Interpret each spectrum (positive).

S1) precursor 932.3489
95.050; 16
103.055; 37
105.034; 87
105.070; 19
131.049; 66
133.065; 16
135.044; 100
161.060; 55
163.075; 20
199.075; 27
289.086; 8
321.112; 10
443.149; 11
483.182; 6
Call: Low-mass fragments fit 105.070 C8H9+, 103.055 C8H7+, 95.050 C6H7O+. Formula: undetermined. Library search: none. CE 27.5.

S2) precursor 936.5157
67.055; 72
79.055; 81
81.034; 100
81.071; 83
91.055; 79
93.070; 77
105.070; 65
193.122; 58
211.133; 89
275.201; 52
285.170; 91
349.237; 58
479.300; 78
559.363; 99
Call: Best ion formula, uncertain: C45H78NO19+. CE 27.5.

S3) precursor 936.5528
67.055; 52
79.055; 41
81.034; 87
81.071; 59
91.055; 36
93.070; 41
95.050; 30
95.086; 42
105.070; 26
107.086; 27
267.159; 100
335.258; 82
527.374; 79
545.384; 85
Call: Low-mass fragments fit 107.086 C8H11+, 95.086 C7H11+, 95.050 C6H7O+, 93.070 C7H9+, 91.055 C7H7+. Commonly read as 91.055 (benzyl or tropylium), though other structures fit. Formula: undetermined. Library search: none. CE 27.5.

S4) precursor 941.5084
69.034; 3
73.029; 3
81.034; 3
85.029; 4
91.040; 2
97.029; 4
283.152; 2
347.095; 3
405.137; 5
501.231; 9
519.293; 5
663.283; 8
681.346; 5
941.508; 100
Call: Likely formula C46H78O18 ([M+Na]+, ion C46H78NaO18+). CE 27.5.

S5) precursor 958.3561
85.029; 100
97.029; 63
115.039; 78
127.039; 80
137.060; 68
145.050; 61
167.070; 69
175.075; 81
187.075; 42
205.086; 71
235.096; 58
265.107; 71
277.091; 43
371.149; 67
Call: Low-mass fragments fit 137.060 C8H9O2+, 127.039 C6H7O3+, 115.039 C5H7O3+, 97.029 C5H5O2+, 85.029 C4H5O2+. Formula: undetermined. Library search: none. CE 27.5.

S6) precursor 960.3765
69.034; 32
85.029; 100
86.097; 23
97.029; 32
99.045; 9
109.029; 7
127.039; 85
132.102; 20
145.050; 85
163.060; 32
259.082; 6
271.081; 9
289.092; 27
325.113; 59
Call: Low-mass fragments fit 163.060 C6H11O5+, 145.050 C6H9O4+, 127.039 C6H7O3+, 97.029 C5H5O2+, 85.029 C4H5O2+. Commonly read as 163.060 (hexose oxonium), though other structures fit. Formula: undetermined. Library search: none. CE 27.5.

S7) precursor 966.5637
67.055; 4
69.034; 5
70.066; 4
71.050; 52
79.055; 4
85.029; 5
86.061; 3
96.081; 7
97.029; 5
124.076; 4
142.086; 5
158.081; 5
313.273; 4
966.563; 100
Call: Low-mass fragments fit 158.081 C7H12NO3+, 142.086 C7H12NO2+, 124.076 C7H10NO+, 97.029 C5H5O2+, 96.081 C6H10N+. Formula: undetermined. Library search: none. CE 27.5.

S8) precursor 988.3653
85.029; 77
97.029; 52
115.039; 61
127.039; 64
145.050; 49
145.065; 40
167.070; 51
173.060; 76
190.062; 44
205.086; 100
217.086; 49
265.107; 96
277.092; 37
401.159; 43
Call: Best ion formula, uncertain: C44H62NO24+. CE 27.5.

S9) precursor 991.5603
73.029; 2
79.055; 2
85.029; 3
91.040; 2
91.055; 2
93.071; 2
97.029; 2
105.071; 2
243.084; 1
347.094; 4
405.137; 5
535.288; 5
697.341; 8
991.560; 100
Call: Best ion formula, uncertain: C51H84NaO17+. CE 27.5.

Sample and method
Species named by the depositors: Stemona japonica
Mass spectrometer: Q Exactive
Dataset: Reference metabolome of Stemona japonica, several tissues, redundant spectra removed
